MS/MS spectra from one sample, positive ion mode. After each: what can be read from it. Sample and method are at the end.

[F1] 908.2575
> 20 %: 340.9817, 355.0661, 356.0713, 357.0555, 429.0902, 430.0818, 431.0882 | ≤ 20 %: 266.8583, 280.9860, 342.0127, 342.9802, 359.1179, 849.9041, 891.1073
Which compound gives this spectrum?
Likely siloxane background ion. A better scan would help confirm this. Estimated probability 0.93. Elutes at 3990 s.

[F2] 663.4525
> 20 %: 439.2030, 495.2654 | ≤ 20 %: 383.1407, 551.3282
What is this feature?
Likely Tris(2,4-di-tert-butylphenyl)phosphate, CC(C)(C)c1ccc(OP(=O)(Oc2ccc(C(C)(C)C)cc2C(C)(C)C)Oc2ccc(C(C)(C)C)cc2C(C)(C)C)c(C(C)(C)C)c1 or a close isomer (C42H63O4P, [M+H]+). Estimated probability 0.83. Elutes at 3993 s.
Annotated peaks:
  383.1407 C22H24O4P+
  439.2030 C26H32O4P+
  495.2654 C30H40O4P+
  551.3282 C34H48O4P+
Chance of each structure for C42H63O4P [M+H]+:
  Tris(2,4-di-tert-butylphenyl)phosphate, CC(C)(C)c1ccc(OP(=O)(Oc2ccc(C(C)(C)C)cc2C(C)(C)C)Oc2ccc(C(C)(C)C)cc2C(C)(C)C)c(C(C)(C)C)c1, p=0.43
  tris(3,5-ditert-butylphenyl) phosphate, CC(C)(C)c1cc(OP(=O)(Oc2cc(C(C)(C)C)cc(C(C)(C)C)c2)Oc2cc(C(C)(C)C)cc(C(C)(C)C)c2)cc(C(C)(C)C)c1, p=0.03
  other, p=0.54

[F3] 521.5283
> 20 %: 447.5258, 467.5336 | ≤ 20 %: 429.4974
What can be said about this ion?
Likely inorganic or metal-containing ion. Estimated probability 0.80. Elutes at 3997 s.

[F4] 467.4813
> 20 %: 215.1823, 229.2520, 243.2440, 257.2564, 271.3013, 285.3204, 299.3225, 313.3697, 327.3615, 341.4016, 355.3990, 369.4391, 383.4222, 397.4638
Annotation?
Best ion formula, uncertain: C31H63O2+. A better scan would help confirm this. Much of the strong signal is not assigned to this ion. Elutes at 3999 s.

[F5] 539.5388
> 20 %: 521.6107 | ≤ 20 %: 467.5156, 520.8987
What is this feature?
Best ion formula, uncertain: C35H71O3+. Another ion of the same compound would help confirm this. Much of the strong signal is not assigned to this ion. Elutes at 4000 s.

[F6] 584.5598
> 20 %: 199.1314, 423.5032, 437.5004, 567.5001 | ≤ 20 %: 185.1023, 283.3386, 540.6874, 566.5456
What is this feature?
Best ion formula, uncertain: C36H74NO4+. Elutes at 4002 s.

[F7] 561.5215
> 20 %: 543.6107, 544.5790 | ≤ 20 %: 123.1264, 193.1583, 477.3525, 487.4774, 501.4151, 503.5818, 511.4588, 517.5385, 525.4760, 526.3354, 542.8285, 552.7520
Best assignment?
Best ion formula, uncertain: C35H70NaO3+. Another ion of the same compound would help confirm this. Elutes at 4004 s.

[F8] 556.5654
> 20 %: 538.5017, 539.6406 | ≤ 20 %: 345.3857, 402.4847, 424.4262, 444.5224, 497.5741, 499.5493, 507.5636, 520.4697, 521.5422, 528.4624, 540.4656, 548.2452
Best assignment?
Best ion formula, uncertain: C35H74NO3+. Much of the strong signal is not assigned to this ion. Elutes at 4006 s.

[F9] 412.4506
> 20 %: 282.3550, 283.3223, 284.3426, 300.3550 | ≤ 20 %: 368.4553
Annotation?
Ion formula C27H58NO+; adduct and structure open. A better scan would help confirm this. Much of the strong signal is not assigned to this ion. Elutes at 4007 s.

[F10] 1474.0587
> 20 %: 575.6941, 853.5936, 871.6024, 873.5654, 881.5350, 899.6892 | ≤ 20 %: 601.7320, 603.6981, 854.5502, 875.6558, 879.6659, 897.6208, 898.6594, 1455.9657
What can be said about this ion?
Best ion formula, uncertain: C81H152NO17P2+. The selected precursor is its M+1 isotope peak. Elutes at 4016 s.

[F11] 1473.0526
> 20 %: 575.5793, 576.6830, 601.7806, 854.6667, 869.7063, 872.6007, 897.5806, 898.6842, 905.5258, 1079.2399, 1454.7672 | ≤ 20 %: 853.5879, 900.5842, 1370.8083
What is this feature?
Best ion formula, uncertain: C81H152NO17P2+. A better scan would help confirm this. Much of the strong signal is not assigned to this ion. Elutes at 4020 s.

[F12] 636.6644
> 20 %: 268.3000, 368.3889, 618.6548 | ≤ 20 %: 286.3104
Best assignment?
[M+H]+ of C42H85NO2; a weak lead is N-[(2S,3R)-3-hydroxyoctadecan-2-yl]tetracosanamide, CCCCCCCCCCCCCCCCCCCCCCCC(=O)NC(C)C(O)CCCCCCCCCCCCCCC or something close to it. Estimated probability 0.53. Elutes at 4021 s.
Annotated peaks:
  268.3000 C18H38N+
  286.3104 C18H40NO+
  368.3889 C24H50NO+
  618.6548 C42H84NO+ (loss of H2O)
Chance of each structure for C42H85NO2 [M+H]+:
  N-[(2S,3R)-3-hydroxyoctadecan-2-yl]tetracosanamide, CCCCCCCCCCCCCCCCCCCCCCCC(=O)NC(C)C(O)CCCCCCCCCCCCCCC, p=0.53
  N-(1-hydroxyoctadecan-2-yl)tetracosanamide, CCCCCCCCCCCCCCCCCCCCCCCC(=O)NC(CO)CCCCCCCCCCCCCCCC, p=0.05
  other, p=0.42

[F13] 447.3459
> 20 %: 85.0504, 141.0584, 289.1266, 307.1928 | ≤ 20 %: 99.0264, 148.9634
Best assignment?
Best ion formula, uncertain: C28H47O4+. A better scan would help confirm this. Much of the strong signal is not assigned to this ion. Elutes at 4022 s.

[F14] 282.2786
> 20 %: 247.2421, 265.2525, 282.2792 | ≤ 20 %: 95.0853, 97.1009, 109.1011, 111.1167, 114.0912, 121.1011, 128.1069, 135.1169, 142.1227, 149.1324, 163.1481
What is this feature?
A weak lead: FA 18:1 amide, C18H35NO, [M+H]+. Estimated probability 0.61. Elutes at 4022 s.
Annotated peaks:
  95.0853 C7H11+
  97.1009 C7H13+
  109.1011 C8H13+
  111.1167 C8H15+
  114.0912 C6H12NO+
  121.1011 C9H13+
  128.1069 C7H14NO+
  135.1169 C10H15+
  142.1227 C8H16NO+
  149.1324 C11H17+
  247.2421 C18H31+ (loss of H2O + NH3)
  265.2525 C18H33O+ (loss of NH3)
  282.2792 C18H36NO+ precursor

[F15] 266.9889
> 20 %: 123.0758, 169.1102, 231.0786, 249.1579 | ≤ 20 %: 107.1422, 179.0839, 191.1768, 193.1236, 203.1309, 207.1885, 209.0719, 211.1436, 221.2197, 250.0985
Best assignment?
Likely inorganic or metal-containing ion. A better scan would help confirm this. Estimated probability 0.78. Elutes at 4025 s.

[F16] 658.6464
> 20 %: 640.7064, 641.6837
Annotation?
Ion formula C42H85NNaO2+; adduct and structure open. Another ion of the same compound would help confirm this. Elutes at 4026 s.

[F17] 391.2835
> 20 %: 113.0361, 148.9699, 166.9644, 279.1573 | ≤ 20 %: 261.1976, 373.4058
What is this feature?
Best ion formula, uncertain: C24H39O4+. A better scan would help confirm this. Much of the strong signal is not assigned to this ion. Elutes at 4028 s.

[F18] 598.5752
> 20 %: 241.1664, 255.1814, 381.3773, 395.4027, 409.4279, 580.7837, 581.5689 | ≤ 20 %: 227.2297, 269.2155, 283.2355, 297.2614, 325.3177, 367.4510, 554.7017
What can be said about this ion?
Ion formula C37H76NO4+; adduct and structure open. A better scan would help confirm this. Elutes at 4030 s.

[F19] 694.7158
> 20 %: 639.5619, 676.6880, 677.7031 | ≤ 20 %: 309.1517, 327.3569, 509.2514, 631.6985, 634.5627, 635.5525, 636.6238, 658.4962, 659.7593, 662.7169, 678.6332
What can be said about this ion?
Likely inorganic or metal-containing ion. Estimated probability 0.65. Elutes at 4034 s.

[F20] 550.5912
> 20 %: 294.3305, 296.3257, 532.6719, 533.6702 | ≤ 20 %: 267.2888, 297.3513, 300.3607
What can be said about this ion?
Ion formula C37H76NO+; adduct and structure open. A better scan would help confirm this. Elutes at 4038 s.

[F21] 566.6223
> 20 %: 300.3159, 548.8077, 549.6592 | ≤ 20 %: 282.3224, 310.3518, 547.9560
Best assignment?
Best ion formula, uncertain: C38H80NO+. A better scan would help confirm this. Much of the strong signal is not assigned to this ion. Elutes at 4040 s.

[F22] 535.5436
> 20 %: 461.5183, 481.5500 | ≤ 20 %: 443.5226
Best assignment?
Likely inorganic or metal-containing ion. Estimated probability 0.80. Elutes at 4044 s.

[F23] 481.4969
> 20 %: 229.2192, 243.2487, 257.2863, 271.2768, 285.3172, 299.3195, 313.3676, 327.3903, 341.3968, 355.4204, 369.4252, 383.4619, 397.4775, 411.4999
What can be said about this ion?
Best ion formula, uncertain: C32H65O2+. A better scan would help confirm this. Much of the strong signal is not assigned to this ion. Elutes at 4045 s.

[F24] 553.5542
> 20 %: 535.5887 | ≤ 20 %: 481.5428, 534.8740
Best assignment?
Likely inorganic or metal-containing ion. Estimated probability 0.80. Elutes at 4045 s.

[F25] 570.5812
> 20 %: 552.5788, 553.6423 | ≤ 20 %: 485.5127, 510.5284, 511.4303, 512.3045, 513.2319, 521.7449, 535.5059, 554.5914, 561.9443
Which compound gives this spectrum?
Best ion formula, uncertain: C36H76NO3+. A better scan would help confirm this. Elutes at 4047 s.

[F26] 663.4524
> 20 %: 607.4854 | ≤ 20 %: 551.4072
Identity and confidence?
Ion formula C42H64O4P+; adduct and structure open. A better scan would help confirm this. Much of the strong signal is not assigned to this ion. Elutes at 4053 s.

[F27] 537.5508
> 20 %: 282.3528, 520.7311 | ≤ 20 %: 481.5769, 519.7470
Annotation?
Likely inorganic or metal-containing ion. Estimated probability 0.65. Elutes at 4056 s.

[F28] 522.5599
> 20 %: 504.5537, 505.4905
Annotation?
Best ion formula, uncertain: C35H72NO+. A better scan would help confirm this. Elutes at 4060 s.

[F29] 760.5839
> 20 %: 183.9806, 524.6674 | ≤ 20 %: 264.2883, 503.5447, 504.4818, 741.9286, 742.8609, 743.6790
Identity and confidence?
Ion formula C42H83NO8P+; adduct and structure open. A better scan would help confirm this. Elutes at 4062 s.

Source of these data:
Organism: Homo sapiens
MS platform: LTQ Orbitrap Velos
This injection: material: Calu-3 2B4 cells; time: 18 hours; method: lipidomics, positive mode; treatment: MERS-CoV delta4b mutant infection
Project: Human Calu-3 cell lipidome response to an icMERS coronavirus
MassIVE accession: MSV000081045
